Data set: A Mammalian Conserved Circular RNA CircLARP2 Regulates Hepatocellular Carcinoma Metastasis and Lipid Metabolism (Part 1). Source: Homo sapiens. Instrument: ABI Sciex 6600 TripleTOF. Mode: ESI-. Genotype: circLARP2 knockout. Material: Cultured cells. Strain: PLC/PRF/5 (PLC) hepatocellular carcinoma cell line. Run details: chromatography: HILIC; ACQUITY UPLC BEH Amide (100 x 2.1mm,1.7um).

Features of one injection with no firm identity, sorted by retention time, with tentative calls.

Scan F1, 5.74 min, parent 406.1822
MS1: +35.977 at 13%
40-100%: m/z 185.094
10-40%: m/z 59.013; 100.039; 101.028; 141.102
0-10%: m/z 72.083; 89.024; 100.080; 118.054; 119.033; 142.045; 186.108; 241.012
Likely formula C16H29N3O9 ([M-H]-, ion C16H28N3O9-).
Peak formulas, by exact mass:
  59.013: C2H3O2-
  89.024: C3H5O3-
  141.102: C7H13N2O-
  185.094: C8H13N2O3-

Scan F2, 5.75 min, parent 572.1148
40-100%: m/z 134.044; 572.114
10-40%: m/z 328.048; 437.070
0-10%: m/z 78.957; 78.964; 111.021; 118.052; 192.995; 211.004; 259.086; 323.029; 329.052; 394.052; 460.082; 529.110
Ion formula probably C19H23N7O12P-. A better scan would help confirm this.
Structure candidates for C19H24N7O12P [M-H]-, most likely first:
  Nc1ncnc2c1ncn2C1OC(CO)C(OP(=O)(O)OCC2OC(n3ccc(=O)[nH]c3=O)C(O)C2O)C1O (0.13)
  Uridylyladenosine, Nc1ncnc2c1ncn2C1OC(COP(=O)(O)OC2C(CO)OC(n3ccc(=O)[nH]c3=O)C2O)C(O)C1O (0.09)
  Nc1ncnc2c1ncn2C1OC(COP(=O)(O)OC2C(O)C(CO)OC2n2ccc(O)nc2=O)C(O)C1O (0.06)
  Nc1ncnc2c1ncn2C1OC(CO)C(O)C1OP(=O)(O)OCC1OC(n2ccc(=O)[nH]c2=O)C(O)C1O (0.04)
  Nc1ncnc2c1ncn2C1OC(COCC2OC(n3ccc(=O)[nH]c3=O)C(O)C2O)C(O)C1OP(=O)(O)O (0.04)
  not listed (0.64)
Peak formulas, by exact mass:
  529.110: C18H22N6O11P- loss of HNCO
  572.114: C19H23N7O12P- (precursor)

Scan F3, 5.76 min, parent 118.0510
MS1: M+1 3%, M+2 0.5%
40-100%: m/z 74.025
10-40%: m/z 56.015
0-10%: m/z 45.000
Likely threonine, CC(O)C(N)C(=O)O (C4H9NO3, [M-H]-).
Structure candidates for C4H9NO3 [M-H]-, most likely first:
  threonine, CC(O)C(N)C(=O)O (0.73)
  1-amino-1,3-dihydroxybutan-2-one, CC(O)C(=O)C(N)O (0.05)
  CC(O)C(O)C=NO (in silico) (0.03)
  not listed (0.19)
Peak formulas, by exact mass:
  56.015: C2H2NO- loss of C2H6O2
  74.025: C2H4NO2- glycinate

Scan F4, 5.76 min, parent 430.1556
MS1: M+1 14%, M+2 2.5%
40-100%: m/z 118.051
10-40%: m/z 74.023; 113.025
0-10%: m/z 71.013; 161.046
Ion formula probably C15H28NO13-.
Peak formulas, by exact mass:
  74.023: C2H4NO2-
  113.025: C5H5O3-
  118.051: C4H8NO3-
  161.046: C6H9O5-

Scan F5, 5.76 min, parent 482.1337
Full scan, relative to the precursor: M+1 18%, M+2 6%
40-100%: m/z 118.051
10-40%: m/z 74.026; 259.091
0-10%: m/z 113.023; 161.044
Ranked ion formulas (unconfirmed): C18H28NO12S- 0.58; C21H24NO12- 0.24. If right, neutral C18H29NO12S, [M-H]-. Assuming C18H28NO12S-: fragment formulas: 118.051 C4H8NO3-, 113.023 C5H5O3-, 74.026 C2H4NO2-.

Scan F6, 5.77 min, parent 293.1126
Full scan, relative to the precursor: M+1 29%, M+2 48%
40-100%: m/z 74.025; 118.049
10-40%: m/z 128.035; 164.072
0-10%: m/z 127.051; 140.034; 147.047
The ion is C14H17N2O5-. A better scan would help confirm this. Much of the strong signal is not assigned to this ion.

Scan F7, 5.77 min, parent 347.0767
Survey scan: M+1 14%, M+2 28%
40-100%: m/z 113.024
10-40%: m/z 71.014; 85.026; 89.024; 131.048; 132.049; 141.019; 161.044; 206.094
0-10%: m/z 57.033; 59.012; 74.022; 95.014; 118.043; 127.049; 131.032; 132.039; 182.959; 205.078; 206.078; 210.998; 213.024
Likely formula C11H20O10 ([M+Cl]-, ion C11H20ClO10-). This ion alone may not settle the call.
Peak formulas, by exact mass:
  71.014: C3H3O2-
  89.024: C3H5O3-
  95.014: C5H3O2-
  113.024: C5H5O3-
  141.019: C6H5O4-
  161.044: C6H9O5- loss of C5H11ClO5
  213.024: C5H9O9- loss of C6H11ClO

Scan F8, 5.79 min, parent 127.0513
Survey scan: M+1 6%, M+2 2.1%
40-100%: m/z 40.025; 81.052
Ion formula probably C5H7N2O2-. A better scan would help confirm this. Much of the strong signal is not assigned to this ion.

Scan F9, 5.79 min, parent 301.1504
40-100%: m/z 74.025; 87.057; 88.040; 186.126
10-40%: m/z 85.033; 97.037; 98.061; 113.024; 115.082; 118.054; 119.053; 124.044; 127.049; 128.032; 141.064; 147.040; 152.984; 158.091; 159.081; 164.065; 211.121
[M-H]- of C12H22N4O5; a weak lead is CC(N)C(=O)NC(C)C(=O)NC(C)C(=O)NC(C)C(=O)O or something close to it.
Structure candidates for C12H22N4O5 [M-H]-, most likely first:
  CC(N)C(=O)NC(C)C(=O)NC(C)C(=O)NC(C)C(=O)O (0.66)
  not listed (0.34)
Peak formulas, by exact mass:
  74.025: C2H4NO2-
  87.057: C3H7N2O-
  88.040: C3H6NO2-
  98.061: C5H8NO-
  113.024: C5H5O3- loss of C7H16N4O2
  147.040: C4H7N2O4- loss of C8H14N2O
  186.126: C8H16N3O2- loss of C4H5NO3
  211.121: C9H15N4O2- loss of C3H6O3

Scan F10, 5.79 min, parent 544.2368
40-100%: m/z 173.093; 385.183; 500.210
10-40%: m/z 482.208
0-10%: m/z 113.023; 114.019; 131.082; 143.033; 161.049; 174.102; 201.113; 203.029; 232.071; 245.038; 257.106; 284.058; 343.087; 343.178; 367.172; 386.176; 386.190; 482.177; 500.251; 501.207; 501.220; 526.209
Low-mass fragments fit 131.082 C5H11N2O2-. Ranked ion formulas (unconfirmed): C20H38N3O14- 0.13.

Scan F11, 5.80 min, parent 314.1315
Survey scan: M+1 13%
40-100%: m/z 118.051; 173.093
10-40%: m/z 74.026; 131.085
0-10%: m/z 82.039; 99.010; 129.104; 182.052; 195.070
Low-mass fragments fit 118.051 C4H8NO3-, 74.026 C2H4NO2-. Possible markers: 74.026 (glycinate).

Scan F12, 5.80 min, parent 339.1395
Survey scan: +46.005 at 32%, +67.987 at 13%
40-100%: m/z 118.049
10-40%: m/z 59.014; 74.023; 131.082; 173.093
Low-mass fragments fit 131.082 C5H11N2O2-, 74.023 C2H4NO2-, 59.014 C2H3O2-. Possible markers: 74.023 (glycinate).

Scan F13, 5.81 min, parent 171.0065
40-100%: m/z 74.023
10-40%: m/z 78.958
The ion is C3H8O6P-. This ion alone may not settle the call. Much of the strong signal is not assigned to this ion. The spectrum may be mixed.

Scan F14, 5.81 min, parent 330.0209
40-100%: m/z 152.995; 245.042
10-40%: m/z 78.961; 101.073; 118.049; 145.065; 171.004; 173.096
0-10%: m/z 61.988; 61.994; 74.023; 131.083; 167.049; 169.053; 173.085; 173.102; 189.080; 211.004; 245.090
Low-mass fragments fit 101.073 C4H9N2O-, 74.023 C2H4NO2-. Ranked ion formulas (unconfirmed): C11H12N3O5S2- 0.09.

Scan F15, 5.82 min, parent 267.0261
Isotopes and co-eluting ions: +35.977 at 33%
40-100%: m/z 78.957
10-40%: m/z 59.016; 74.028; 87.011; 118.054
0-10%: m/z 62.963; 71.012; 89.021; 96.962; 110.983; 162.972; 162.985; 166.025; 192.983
The ion is C6H13NaO8P-. This ion alone may not settle the call. Much of the strong signal is not assigned to this ion.

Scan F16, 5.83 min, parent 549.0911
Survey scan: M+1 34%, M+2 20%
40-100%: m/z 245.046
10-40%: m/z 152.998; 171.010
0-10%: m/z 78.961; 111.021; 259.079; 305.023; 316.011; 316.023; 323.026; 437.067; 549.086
Tentatively Uridylyl-(3',5')-uridine, O=c1ccn(C2OC(COP(=O)(O)OC3C(CO)OC(n4ccc(=O)[nH]c4=O)C3O)C(O)C2O)c(=O)[nH]1 (C18H23N4O14P, [M-H]-). A better scan would help confirm this.
Structure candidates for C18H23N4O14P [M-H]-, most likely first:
  Uridylyl-(3',5')-uridine, O=c1ccn(C2OC(COP(=O)(O)OC3C(CO)OC(n4ccc(=O)[nH]c4=O)C3O)C(O)C2O)c(=O)[nH]1 (0.55)
  O=c1ccn(C2OC(COP(=O)(O)OC3C(O)C(CO)OC3n3ccc(=O)[nH]c3=O)C(O)C2O)c(=O)[nH]1 (0.10)
  O=c1ccn(C2OC(COP(=O)(O)OCC3OC(n4ccc(=O)[nH]c4=O)C(O)C3O)C(O)C2O)c(=O)[nH]1 (0.03)
  not listed (0.32)
